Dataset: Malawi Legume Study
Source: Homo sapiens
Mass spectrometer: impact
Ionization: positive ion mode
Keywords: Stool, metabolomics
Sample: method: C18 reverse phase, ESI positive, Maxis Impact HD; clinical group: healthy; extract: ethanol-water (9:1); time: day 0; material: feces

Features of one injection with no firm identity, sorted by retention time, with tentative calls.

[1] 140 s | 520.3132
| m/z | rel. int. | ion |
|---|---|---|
| 84.045 | 10 | C4H6NO+ |
| 126.055 | 13 | C6H8NO2+ |
| 139.053 | 11 | C11H7+ |
| 183.146 | 18 |  |
| 211.138 | 21 |  |
| 213.127 | 15 | C15H17O+ |
| 310.179 | 49 | C20H24NO2+ |
| 311.173 | 21 | C14H23N4O4+ |
| 337.195 | 11 |  |
| 407.227 | 14 | C20H31N4O5+ |
| 417.726 | 10 |  |
| 430.104 | 11 |  |
| 444.885 | 11 |  |
| 520.311 | 100 | C26H42N5O6+ (precursor) |
Interpretation: C26H42N5O6+; most likely C26H41N5O6 as [M+H]+. No structure assigned. Likely class: Polypeptides. A better scan would help confirm this.
Possible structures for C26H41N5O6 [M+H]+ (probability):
- CCC(C)C(N)C(=O)N1CCCC1C(=O)N1CCCC1C(=O)N1CCCC1C(=O)N1CCCC1C(=O)O (in silico) 11%
- CC(C)CC(N)C(=O)N1CCCC1C(=O)N1CCCC1C(=O)N1CCCC1C(=O)N1CCCC1C(=O)O (in silico) 7%
- none of these 82%

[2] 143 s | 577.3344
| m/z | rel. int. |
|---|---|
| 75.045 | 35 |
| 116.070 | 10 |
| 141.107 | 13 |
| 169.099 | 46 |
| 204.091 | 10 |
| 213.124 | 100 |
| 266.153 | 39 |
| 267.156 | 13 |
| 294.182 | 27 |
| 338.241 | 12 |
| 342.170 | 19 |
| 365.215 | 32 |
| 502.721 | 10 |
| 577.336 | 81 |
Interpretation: By mass alone: 116.070 C5H10NO2+, 75.045 C3H7O2+.

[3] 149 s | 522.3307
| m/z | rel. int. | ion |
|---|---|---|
| 195.117 | 8 | C15H15+ |
| 197.130 | 14 |  |
| 204.108 | 8 | C6H14N5O3+ |
| 215.138 | 17 | C10H19N2O3+ |
| 279.141 | 7 |  |
| 312.195 | 34 | C20H26NO2+ |
| 313.193 | 12 |  |
| 372.210 | 8 |  |
| 372.956 | 6 |  |
| 409.246 | 22 |  |
| 423.181 | 6 |  |
| 472.199 | 11 |  |
| 520.314 | 9 |  |
| 522.331 | 100 | C26H44N5O6+ (precursor) |
Interpretation: C26H44N5O6+; most likely C26H43N5O6 as [M+H]+. No structure assigned. Likely class: Polypeptides. A better scan would help confirm this.
Possible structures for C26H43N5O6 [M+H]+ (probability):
- CCC(C)C(N)C(=O)N1CCCC1C(=O)N1CCCC1C(=O)N1CCCC1C(=O)NC(C(=O)O)C(C)C (in silico) 7%
- CC(C)CC(N)C(=O)N1CCCC1C(=O)N1CCCC1C(=O)N1CCCC1C(=O)NC(C(=O)O)C(C)C (in silico) 6%
- none of these 87%
